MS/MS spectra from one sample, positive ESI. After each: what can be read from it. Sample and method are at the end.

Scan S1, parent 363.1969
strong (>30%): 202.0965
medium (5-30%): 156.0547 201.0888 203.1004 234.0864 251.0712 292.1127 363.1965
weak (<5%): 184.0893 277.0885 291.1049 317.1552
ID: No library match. Formula candidates: C19H32NaO3S+, score 0.29. Eluted at 956 s.

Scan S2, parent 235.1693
strong (>30%): 179.1068 [C11H15O2+ loss of C4H8] 235.1693 [precursor]
medium (5-30%): 57.0708 [C4H9+ loss of C11H14O2]
weak (<5%): 123.0443 [C7H7O2+ loss of C8H16] 180.1102
ID: Likely 3,5-Ditert-butyl-4-hydroxybenzaldehyde, CC(C)(C)c1cc(C=O)cc(C(C)(C)C)c1O (C15H22O2, [M+H]+). (p = 0.88). Eluted at 972 s.
Possible structures for C15H22O2 [M+H]+ (probability): 88% 3,5-Ditert-butyl-4-hydroxybenzaldehyde, CC(C)(C)c1cc(C=O)cc(C(C)(C)C)c1O; 6% 3,5-Di-tert-butylsalicylaldehyde, CC(C)(C)c1cc(C=O)c(O)c(C(C)(C)C)c1; 6% none of these

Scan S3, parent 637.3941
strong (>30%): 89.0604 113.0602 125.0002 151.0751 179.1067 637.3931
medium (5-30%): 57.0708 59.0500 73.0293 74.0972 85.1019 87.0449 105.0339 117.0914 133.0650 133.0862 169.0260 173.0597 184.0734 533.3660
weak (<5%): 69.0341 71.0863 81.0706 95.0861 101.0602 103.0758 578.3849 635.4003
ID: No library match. No confident formula. Small ions: 113.0602 C6H9O2+, 103.0758 C5H11O2+, 101.0602 C5H9O2+, 95.0861 C7H11+, 89.0604 C4H9O2+, 87.0449 C4H7O2+, 85.1019 C6H13+, 81.0706 C6H9+, 74.0972 C4H12N+, 73.0293 C3H5O2+, 71.0863 C5H11+, 69.0341 C4H5O+, 59.0500 C3H7O+, 57.0708 C4H9+. Possible markers: 89.0604 (polyethylene glycol unit). Eluted at 957 s.

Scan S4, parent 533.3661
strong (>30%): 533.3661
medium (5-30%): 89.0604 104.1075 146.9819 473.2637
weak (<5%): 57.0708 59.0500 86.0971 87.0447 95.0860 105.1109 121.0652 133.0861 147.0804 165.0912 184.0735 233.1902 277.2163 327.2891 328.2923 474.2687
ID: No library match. No confident formula. Small ions: 104.1075 C5H14NO+, 89.0604 C4H9O2+, 86.0971 C5H12N+, 57.0708 C4H9+. Possible markers: 104.1075 (choline), 89.0604 (polyethylene glycol unit). Eluted at 974 s.

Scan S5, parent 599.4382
strong (>30%): 89.0604 [C4H9O2+]
medium (5-30%): 57.0708 [C4H9+] 71.0863 [C5H11+] 73.0655 [C4H9O+] 85.1019 [C6H13+] 87.0447 [C4H7O2+] 113.0602 [C6H9O2+] 117.0914 [C6H13O2+] 133.0861 213.1851 [C13H25O2+]
weak (<5%): 83.0862 90.0636 105.0343 107.0707 [C4H11O3+]
ID: [M+H]+ of C30H62O11; a weak lead is CCCCCCCCCCOCCOCCOCCOCCOCCOCCOCCOCCOCCOCCO or something close to it. Class: Organooxygen compounds. (p = 0.59). Eluted at 955 s.
Possible structures for C30H62O11 [M+H]+ (probability): 59% CCCCCCCCCCOCCOCCOCCOCCOCCOCCOCCOCCOCCOCCO; 3% CCCCCCC(CCC)OCCOCCOCCOCCOCCOCCOCCOCCOCCOCCO; 38% none of these

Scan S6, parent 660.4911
strong (>30%): 89.0604 [C4H9O2+] 495.2661
medium (5-30%): 57.0708 [C4H9+] 71.0863 [C5H11+] 73.0656 [C4H9O+] 85.1019 [C6H13+] 87.0447 [C4H7O2+] 90.0637 105.0341 [C7H5O+] 113.0601 [C6H9O2+] 117.0913 [C6H13O2+] 133.0862 383.1408 439.2029
weak (<5%): 83.0862 107.0707 [C4H11O3+] 177.1120 179.1067 202.0967
ID: [M+NH4]+ of C32H66O12; a weak lead is CCCCCCCCCCOCCOCCOCCOCCOCCOCCOCCOCCOCCOCCOCCO or something close to it. Class: Organooxygen compounds. (p = 0.57). Eluted at 955 s.
Possible structures for C32H66O12 [M+NH4]+ (probability): 57% CCCCCCCCCCOCCOCCOCCOCCOCCOCCOCCOCCOCCOCCOCCO; 43% none of these

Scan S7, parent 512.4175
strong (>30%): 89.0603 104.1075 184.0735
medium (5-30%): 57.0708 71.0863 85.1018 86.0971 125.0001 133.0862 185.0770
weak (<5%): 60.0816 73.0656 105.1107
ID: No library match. No confident formula. Small ions: 104.1075 C5H14NO+, 89.0603 C4H9O2+, 86.0971 C5H12N+, 85.1018 C6H13+, 71.0863 C5H11+, 57.0708 C4H9+. Possible markers: 104.1075 (choline), 89.0603 (polyethylene glycol unit). Eluted at 971 s.

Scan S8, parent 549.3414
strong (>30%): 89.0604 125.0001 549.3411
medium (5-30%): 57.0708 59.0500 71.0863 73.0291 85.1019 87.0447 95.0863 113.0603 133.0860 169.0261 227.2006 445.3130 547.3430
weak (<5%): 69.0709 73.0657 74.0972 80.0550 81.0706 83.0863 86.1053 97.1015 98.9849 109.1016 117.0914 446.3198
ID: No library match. No confident formula. Small ions: 113.0603 C6H9O2+, 109.1016 C8H13+, 95.0863 C7H11+, 89.0604 C4H9O2+, 87.0447 C4H7O2+, 85.1019 C6H13+, 81.0706 C6H9+, 74.0972 C4H12N+, 73.0657 C4H9O+, 73.0291 C3H5O2+, 71.0863 C5H11+, 59.0500 C3H7O+, 57.0708 C4H9+. Possible markers: 89.0604 (polyethylene glycol unit). Eluted at 962 s.

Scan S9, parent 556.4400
strong (>30%): 89.0604 [C4H9O2+] 133.0861
medium (5-30%): 85.1019 [C6H13+] 87.0447 [C4H7O2+] 117.0913 [C6H13O2+] 213.1850 [C13H25O2+]
weak (<5%): 90.0637 107.0707 177.1123 [C8H17O4+] 489.3411
ID: [M+NH4]+ of C28H58O9; a weak lead is Octaethylene glycol monododecyl ether, CCCCCCCCCCCCOCCOCCOCCOCCOCCOCCOCCOCCO or something close to it. Class: Organooxygen compounds. (p = 0.56). Eluted at 966 s.
Possible structures for C28H58O9 [M+NH4]+ (probability): 56% Octaethylene glycol monododecyl ether, CCCCCCCCCCCCOCCOCCOCCOCCOCCOCCOCCOCCO; 44% none of these

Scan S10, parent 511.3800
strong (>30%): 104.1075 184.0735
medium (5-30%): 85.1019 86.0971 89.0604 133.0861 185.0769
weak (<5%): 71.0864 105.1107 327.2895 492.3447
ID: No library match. No confident formula. Small ions: 104.1075 C5H14NO+, 89.0604 C4H9O2+, 86.0971 C5H12N+, 85.1019 C6H13+. Possible markers: 104.1075 (choline), 89.0604 (polyethylene glycol unit). Eluted at 972 s.

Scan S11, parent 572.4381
strong (>30%): 89.0603 [C4H9O2+]
medium (5-30%): 57.0708 [C4H9+] 71.0863 [C5H11+] 73.0655 [C4H9O+] 85.1018 [C6H13+] 87.0447 [C4H7O2+] 133.0861
weak (<5%): 83.0862 90.0636 107.0707 117.0914 [C6H13O2+] 177.1122 [C8H17O4+]
ID: [M+NH4]+ of C28H58O10; a weak lead is CCCCCCCCCCOCCOCCOCCOCCOCCOCCOCCOCCOCCO or something close to it. Class: Organooxygen compounds. (p = 0.53). Eluted at 964 s.
Possible structures for C28H58O10 [M+NH4]+ (probability): 53% CCCCCCCCCCOCCOCCOCCOCCOCCOCCOCCOCCOCCO; 4% CC(C)CCCCCCCOCCOCCOCCOCCOCCOCCOCCOCCOCCO; 43% none of these

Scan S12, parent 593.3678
strong (>30%): 89.0604 [C4H9O2+] 125.0001 [C4H6KO2+] 593.3676 [precursor]
medium (5-30%): 57.0708 [C4H9+] 59.0500 [C3H7O+] 71.0864 [C5H11+] 85.1019 [C6H13+] 87.0448 [C4H7O2+] 105.0339 [C7H5O+] 113.0601 [C6H9O2+] 133.0865 169.0258 489.3400 591.3763
weak (<5%): 69.0706 [C5H9+] 73.0293 [C3H5O2+] 73.0652 [C4H9O+] 81.0705 [C6H9+] 83.0863 [C6H11+] 91.0583 95.0862 [C7H11+] 101.0602 [C5H9O2+] 109.1014 [C8H13+] 173.0588 [C6H14KO3+] 313.2714 353.2301 405.7951 490.3511
ID: Ion C28H58KO10+, likely [M+K]+ of C28H58O10; structure open. Class: Organooxygen compounds. Another ion of the same compound would help confirm this. (p = 0.84). Eluted at 959 s.

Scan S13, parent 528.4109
strong (>30%): 89.0604 [C4H9O2+]
medium (5-30%): 57.0708 [C4H9+] 71.0864 [C5H11+] 73.0656 [C4H9O+] 85.1019 [C6H13+] 133.0862
weak (<5%): 83.0865 87.0448 [C4H7O2+] 90.0636 99.1173 104.1075 107.0711 117.0915 177.1127 [C8H17O4+]
ID: [M+NH4]+ of C26H54O9; a weak lead is CCCCCCCCCCOCCOCCOCCOCCOCCOCCOCCOCCO or something close to it. Class: Organooxygen compounds. (p = 0.52). Eluted at 974 s.
Possible structures for C26H54O9 [M+NH4]+ (probability): 52% CCCCCCCCCCOCCOCCOCCOCCOCCOCCOCCOCCO; 48% none of these

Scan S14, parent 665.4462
strong (>30%): 665.4447 [precursor]
medium (5-30%): 57.0708 [C4H9+] 89.0604 [C4H9O2+] 105.0340 [C7H5O+] 113.0601 [C6H9O2+] 133.0863 383.1411 439.2035 440.2071 495.2661 496.2697
weak (<5%): 59.0500 [C3H7O+] 73.0292 [C3H5O2+] 87.0449 [C4H7O2+] 92.0437 121.0653 [C8H9O+] 133.0651 [C9H9O+] 147.0807 [C10H11O+] 151.0756 [C9H11O2+] 165.0913 [C10H13O2+] 173.0601 [C11H9O2+] 179.1071 [C11H15O2+] 233.1899 [C16H25O+] 277.2168 [C18H29O2+] 327.0780 384.1442 441.2119 497.2710
ID: Ion C32H66NaO12+, likely [M+Na]+ of C32H66O12; structure open. Class: Organooxygen compounds. Another ion of the same compound would help confirm this. (p = 0.80). Eluted at 956 s.

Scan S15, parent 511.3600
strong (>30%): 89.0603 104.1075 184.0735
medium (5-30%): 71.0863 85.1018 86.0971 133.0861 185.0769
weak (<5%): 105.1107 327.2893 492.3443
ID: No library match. No confident formula. Small ions: 104.1075 C5H14NO+, 89.0603 C4H9O2+, 86.0971 C5H12N+, 85.1018 C6H13+, 71.0863 C5H11+. Possible markers: 104.1075 (choline), 89.0603 (polyethylene glycol unit). Eluted at 968 s.

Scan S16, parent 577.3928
strong (>30%): 577.3922 [precursor]
medium (5-30%): 73.0656 [C4H9O+] 89.0604 [C4H9O2+] 135.0807 [C9H11O+] 266.0844
weak (<5%): 57.0708 [C4H9+] 59.0502 [C3H7O+] 87.0449 [C4H7O2+] 88.0763 102.0679 113.0601 [C6H9O2+] 121.0650 [C8H9O+] 131.1070 [C7H15O2+] 133.0860 147.0804 [C10H11O+] 165.0912 [C10H13O2+] 173.0964 [C12H13O+] 191.1068 [C12H15O2+] 209.1172 [C12H17O3+] 232.1330 233.1903 [C16H25O+] 238.0896 260.1281 265.1798 267.0876 277.2159 292.1000 320.0947
ID: Ion C28H58NaO10+, likely [M+Na]+ of C28H58O10; structure open. Class: Organooxygen compounds. Another ion of the same compound would help confirm this. (p = 0.86). Eluted at 968 s.

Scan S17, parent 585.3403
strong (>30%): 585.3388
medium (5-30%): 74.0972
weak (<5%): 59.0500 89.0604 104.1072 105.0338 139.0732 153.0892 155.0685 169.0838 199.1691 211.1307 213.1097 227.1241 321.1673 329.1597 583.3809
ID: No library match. No confident formula. Small ions: 104.1072 C5H14NO+, 89.0604 C4H9O2+, 74.0972 C4H12N+, 59.0500 C3H7O+. Possible markers: 89.0604 (polyethylene glycol unit). Eluted at 974 s.

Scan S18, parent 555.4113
strong (>30%): 89.0604 [C4H9O2+]
medium (5-30%): 57.0708 [C4H9+] 71.0864 [C5H11+] 73.0656 [C4H9O+] 85.1019 [C6H13+] 87.0447 [C4H7O2+] 133.0862
weak (<5%): 83.0863 90.0637 107.0708 117.0914 [C6H13O2+] 213.1848 [C13H25O2+]
ID: [M+H]+ of C28H58O10; a weak lead is CCCCCCCCCCOCCOCCOCCOCCOCCOCCOCCOCCOCCO or something close to it. Class: Organooxygen compounds. (p = 0.52). Eluted at 963 s.
Possible structures for C28H58O10 [M+H]+ (probability): 52% CCCCCCCCCCOCCOCCOCCOCCOCCOCCOCCOCCOCCO; 6% CC(C)CCCCCCCOCCOCCOCCOCCOCCOCCOCCOCCOCCO; 42% none of these

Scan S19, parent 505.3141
strong (>30%): 89.0604 [C4H9O2+] 125.0002 [C4H6KO2+] 505.3145 [precursor]
medium (5-30%): 57.0707 [C4H9+] 59.0499 [C3H7O+] 71.0864 [C5H11+] 74.0972 85.1019 [C6H13+] 87.0446 [C4H7O2+] 100.0762 104.1075 133.0863 135.0811 [C9H11O+] 169.0256 221.1170 [C13H17O3+] 401.2877 503.3144
weak (<5%): 69.0711 72.0454 73.0291 [C3H5O2+] 73.0654 [C4H9O+] 83.0861 [C6H11+] 98.9846 [C2H4KO2+] 105.0337 117.0911 [C6H13O2+] 227.2008 [C14H27O2+] 445.3131 503.2527
ID: [M+K]+ of C24H50O8; a weak lead is CCCCCCCCCCOCCOCCOCCOCCOCCOCCOCCO or something close to it. Class: Organooxygen compounds. Another ion of the same compound would help confirm this. (p = 0.58). Eluted at 973 s.

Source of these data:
Source: Theonella swinhoei
Mass spectrometer: Q Exactive
Sample metadata: strain: yellow chemotype
Data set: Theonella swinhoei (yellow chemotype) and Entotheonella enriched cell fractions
